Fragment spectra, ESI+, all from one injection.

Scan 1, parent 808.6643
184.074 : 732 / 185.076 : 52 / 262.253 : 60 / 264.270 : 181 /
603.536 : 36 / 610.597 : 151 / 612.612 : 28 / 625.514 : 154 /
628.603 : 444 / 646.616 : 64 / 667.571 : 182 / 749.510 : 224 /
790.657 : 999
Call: Neutral losses: H2O to 790.657, C6H12O6 to 628.603. No formula scored well. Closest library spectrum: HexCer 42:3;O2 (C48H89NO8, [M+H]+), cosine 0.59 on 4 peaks; too weak to name it. It comes off at 7.5 min.

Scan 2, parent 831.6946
184.074 : 280 <C5H15NO4P+> / 447.336 : 7 / 465.347 : 105 <C23H50N2O5P+> / 649.521 : 5 /
773.657 : 13 <C44H90N2O6P+ (C3H6O lost)> / 813.681 : 26 <C47H94N2O6P+ (H2O lost)> / 814.632 : 5 / 831.695 : 999 <C47H96N2O7P+ precursor>
Call: Tentatively the lipid SM 42:1;O3 (C47H95N2O7P, [M+H]+). Estimated probability 0.55. It comes off at 7.5 min.

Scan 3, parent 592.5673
250.253 : 54 <C17H32N+> / 262.253 : 571 <C18H32N+> / 264.268 : 68 <C18H34N+> / 280.263 : 84 <C18H34NO+> /
282.276 : 12 / 312.327 : 15 / 313.273 : 17 / 337.273 : 11 /
544.544 : 28 / 556.546 : 123 <C38H70NO+ (2 H2O lost)> / 574.556 : 999 <C38H72NO2+ (H2O lost)> / 575.503 : 27 /
592.567 : 234 <C38H74NO3+ precursor>
Call: Tentatively the lipid Cer 38:2;O2 (C38H73NO3, [M+H]+). Estimated probability 0.59. It comes off at 7.5 min.

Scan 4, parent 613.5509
246.229 : 11 / 263.237 : 14 / 264.240 : 27 / 265.243 : 20 /
311.259 : 21 / 312.261 : 54 / 313.271 : 178 / 314.277 : 307 /
315.281 : 308 <C21H35N2+> / 316.284 : 152 / 337.274 : 85 <C21H37O3+> / 338.278 : 238 /
339.281 : 317 / 340.287 : 247 <C20H38NO3+> / 341.296 : 90 / 342.299 : 55 <C20H40NO3+> /
356.070 : 23 / 357.071 : 26 / 358.068 : 25 / 576.507 : 78 /
577.510 : 53 / 578.513 : 999 <C36H68NO4+ (H2O + NH3 lost)> / 596.523 : 112 <C36H70NO5+ (NH3 lost)> / 613.549 : 325 <C36H73N2O5+ precursor>
Call: Tentative composition C36H73N2O5+. Estimated probability 0.59. It comes off at 7.6 min.

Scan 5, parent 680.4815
327.079 : 17 / 383.141 : 41 <C22H24O4P+> / 439.203 : 108 <C26H32O4P+> / 495.265 : 253 <C30H40O4P+> /
551.328 : 352 <C34H48O4P+> / 607.390 : 551 <C38H56O4P+ (C4H11N lost)> / 661.340 : 19 / 663.452 : 999 <C42H64O4P+ (NH3 lost)> /
680.479 : 129 <C42H67NO4P+ precursor>
Call: [M+NH4]+ of C42H63O4P; best candidate, uncertain: Tris(2,4-di-tert-butylphenyl)phosphate, CC(C)(C)c1ccc(OP(=O)(Oc2ccc(C(C)(C)C)cc2C(C)(C)C)Oc2ccc(C(C)(C)C)cc2C(C)(C)C)c(C(C)(C)C)c1. Likely class: Organic phosphoric acids and derivatives. Estimated probability 0.55. It comes off at 7.6 min.
Candidates for C42H63O4P [M+NH4]+, with the chance of each: Tris(2,4-di-tert-butylphenyl)phosphate, CC(C)(C)c1ccc(OP(=O)(Oc2ccc(C(C)(C)C)cc2C(C)(C)C)Oc2ccc(C(C)(C)C)cc2C(C)(C)C)c(C(C)(C)C)c1 0.55; tris(3,5-ditert-butylphenyl) phosphate, CC(C)(C)c1cc(OP(=O)(Oc2cc(C(C)(C)C)cc(C(C)(C)C)c2)Oc2cc(C(C)(C)C)cc(C(C)(C)C)c2)cc(C(C)(C)C)c1 0.04; other 0.41

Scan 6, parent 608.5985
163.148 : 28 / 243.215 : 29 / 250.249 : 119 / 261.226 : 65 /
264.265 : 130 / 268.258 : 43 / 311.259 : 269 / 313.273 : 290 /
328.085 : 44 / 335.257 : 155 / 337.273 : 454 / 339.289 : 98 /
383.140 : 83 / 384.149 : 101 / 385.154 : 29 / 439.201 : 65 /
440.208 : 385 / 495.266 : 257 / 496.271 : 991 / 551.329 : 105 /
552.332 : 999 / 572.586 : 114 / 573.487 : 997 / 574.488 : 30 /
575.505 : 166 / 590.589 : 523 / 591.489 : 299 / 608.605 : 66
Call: Tentative composition C39H78NO3+. It comes off at 7.6 min.

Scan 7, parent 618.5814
236.237 : 32 / 250.253 : 19 / 252.271 : 14 / 262.252 : 250 <C18H32N+> /
264.269 : 250 <C18H34N+> / 269.228 : 10 / 280.264 : 30 / 282.278 : 45 <C18H36NO+> /
287.239 : 17 / 288.242 : 20 / 313.276 : 30 / 314.278 : 22 /
337.276 : 18 / 339.295 : 15 / 570.558 : 31 / 575.500 : 15 /
582.565 : 103 / 583.497 : 10 / 600.512 : 14 / 600.572 : 999 <C40H74NO2+ (H2O lost)> /
601.521 : 58 / 618.582 : 250 <C40H76NO3+ precursor>
Call: Tentatively the lipid Cer 40:3;O2 (C40H75NO3, [M+H]+). Estimated probability 0.57. It comes off at 7.6 min.

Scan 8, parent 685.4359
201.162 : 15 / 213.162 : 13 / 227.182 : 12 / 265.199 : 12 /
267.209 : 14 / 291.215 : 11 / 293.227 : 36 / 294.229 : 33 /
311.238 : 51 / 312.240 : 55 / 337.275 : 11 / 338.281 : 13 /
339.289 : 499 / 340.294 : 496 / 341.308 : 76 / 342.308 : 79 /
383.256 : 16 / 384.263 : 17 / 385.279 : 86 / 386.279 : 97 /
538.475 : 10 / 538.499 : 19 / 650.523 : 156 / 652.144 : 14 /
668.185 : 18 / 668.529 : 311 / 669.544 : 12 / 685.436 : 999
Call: The ion is C42H63NaO4P+. This ion alone may not settle the call. It comes off at 7.7 min.

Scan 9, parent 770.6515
184.073 : 13 / 236.238 : 11 / 238.254 : 12 / 250.254 : 209 <C17H32N+> /
264.270 : 61 <C18H34N+> / 268.263 : 17 / 341.306 : 13 / 560.576 : 17 /
565.555 : 17 / 572.577 : 133 <C39H74NO+> / 574.595 : 24 / 590.587 : 466 <C39H76NO2+> /
608.598 : 63 <C39H78NO3+> / 627.542 : 19 / 628.543 : 29 / 629.547 : 449 /
711.529 : 97 / 752.642 : 999 <C45H86NO7+ (H2O lost)>
Call: Probably HexCer 39:1;O2, C45H87NO8, as [M+H]+. Estimated probability 0.88. It comes off at 7.7 min.

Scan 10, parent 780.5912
184.073 : 28 / 294.316 : 58 <C20H40N+> / 307.300 : 56 <C21H39O+> / 358.311 : 20 /
389.305 : 999 <C25H41O3+> / 392.293 : 647 / 448.320 : 11 / 466.330 : 30 /
512.316 : 127 <C27H47NO6P+> / 621.560 : 11 / 639.572 : 462 <C43H75O3+> / 762.579 : 63 <C45H81NO6P+ (H2O lost)> /
778.099 : 24 / 780.590 : 948 <C45H83NO7P+ precursor>
Call: Tentatively the lipid PE O-40:5 (C45H82NO7P, [M+H]+). Estimated probability 0.52. It comes off at 7.7 min.

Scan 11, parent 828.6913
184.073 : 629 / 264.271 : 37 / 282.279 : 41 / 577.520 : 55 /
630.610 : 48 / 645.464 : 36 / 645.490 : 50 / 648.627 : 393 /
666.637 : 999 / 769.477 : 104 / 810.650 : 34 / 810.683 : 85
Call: Neutral losses: C6H10O5 to 666.637, C6H12O6 to 648.627. No formula scored well. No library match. It comes off at 7.7 min.

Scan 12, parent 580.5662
236.235 : 18 / 238.255 : 50 / 250.254 : 395 <C17H32N+> / 252.269 : 11 /
264.271 : 148 / 268.263 : 44 <C17H34NO+> / 282.281 : 16 / 312.330 : 11 /
532.557 : 27 / 544.547 : 87 <C37H70NO+ (2 H2O lost)> / 562.558 : 999 <C37H72NO2+ (H2O lost)> / 580.564 : 260 <C37H74NO3+ precursor>
Call: Tentatively the lipid Cer 37:1;O2 (C37H73NO3, [M+H]+). Estimated probability 0.68. It comes off at 7.7 min.

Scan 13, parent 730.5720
184.074 : 13 / 265.253 : 10 / 294.320 : 15 / 307.298 : 14 /
308.292 : 6 / 339.289 : 384 <C21H39O3+> / 367.322 : 34 <C23H43O3+> / 392.290 : 217 <C20H43NO4P+> /
462.300 : 31 <C23H45NO6P+> / 466.331 : 12 / 589.558 : 117 <C39H73O3+> / 589.593 : 6 /
712.568 : 18 <C41H79NO6P+ (H2O lost)> / 728.269 : 6 / 730.577 : 999 <C41H81NO7P+ precursor>
Call: Tentatively the lipid PE O-36:2 (C41H80NO7P, [M+H]+). Estimated probability 0.55. It comes off at 7.7 min.

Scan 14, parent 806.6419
184.073 : 861 <C5H15NO4P+> / 665.585 : 999 / 747.487 : 41 / 748.625 : 243
Call: Tentative composition C48H89NO6P+. This ion alone may not settle the call. Estimated probability 0.56. It comes off at 7.8 min.

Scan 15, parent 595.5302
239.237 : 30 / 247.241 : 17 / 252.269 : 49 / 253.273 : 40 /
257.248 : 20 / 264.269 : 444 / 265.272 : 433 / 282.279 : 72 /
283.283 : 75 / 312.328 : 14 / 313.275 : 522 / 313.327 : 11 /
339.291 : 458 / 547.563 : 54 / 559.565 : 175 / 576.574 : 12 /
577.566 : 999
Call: Tentative composition C37H71O5+. Much of the strong signal is not assigned to this ion. It comes off at 7.9 min.

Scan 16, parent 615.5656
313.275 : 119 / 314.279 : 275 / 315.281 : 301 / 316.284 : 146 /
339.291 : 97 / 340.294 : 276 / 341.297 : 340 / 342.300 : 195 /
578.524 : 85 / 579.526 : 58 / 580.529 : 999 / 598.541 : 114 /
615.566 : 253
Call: Neutral losses: NH3 to 598.541, H2O + NH3 to 580.529. No formula scored well. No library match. It comes off at 7.9 min.

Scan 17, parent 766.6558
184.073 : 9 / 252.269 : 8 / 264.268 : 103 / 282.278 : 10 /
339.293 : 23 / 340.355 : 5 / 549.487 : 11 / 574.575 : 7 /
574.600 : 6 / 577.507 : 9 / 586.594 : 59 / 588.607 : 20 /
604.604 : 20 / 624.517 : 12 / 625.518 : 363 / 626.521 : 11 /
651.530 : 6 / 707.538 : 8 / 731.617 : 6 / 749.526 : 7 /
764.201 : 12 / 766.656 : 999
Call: Tentative composition C46H88NO7+. It comes off at 7.9 min.

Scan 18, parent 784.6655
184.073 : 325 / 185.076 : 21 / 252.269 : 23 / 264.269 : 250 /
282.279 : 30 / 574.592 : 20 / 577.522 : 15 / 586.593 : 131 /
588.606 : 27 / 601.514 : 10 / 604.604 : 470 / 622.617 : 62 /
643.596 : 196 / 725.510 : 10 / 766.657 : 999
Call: Neutral losses: H2O to 766.657, C6H12O6 to 604.604. No formula scored well. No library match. It comes off at 8.0 min.

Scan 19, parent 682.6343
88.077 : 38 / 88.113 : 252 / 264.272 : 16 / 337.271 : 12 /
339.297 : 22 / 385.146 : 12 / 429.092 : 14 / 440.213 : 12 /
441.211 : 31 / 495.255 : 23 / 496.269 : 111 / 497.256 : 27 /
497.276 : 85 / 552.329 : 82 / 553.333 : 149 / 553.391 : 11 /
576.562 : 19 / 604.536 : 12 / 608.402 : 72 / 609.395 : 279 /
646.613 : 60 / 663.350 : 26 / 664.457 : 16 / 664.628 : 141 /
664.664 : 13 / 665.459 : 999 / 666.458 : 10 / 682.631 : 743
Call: Tentative composition C42H84NO5+. Much of the strong signal is not assigned to this ion. It comes off at 8.0 min.

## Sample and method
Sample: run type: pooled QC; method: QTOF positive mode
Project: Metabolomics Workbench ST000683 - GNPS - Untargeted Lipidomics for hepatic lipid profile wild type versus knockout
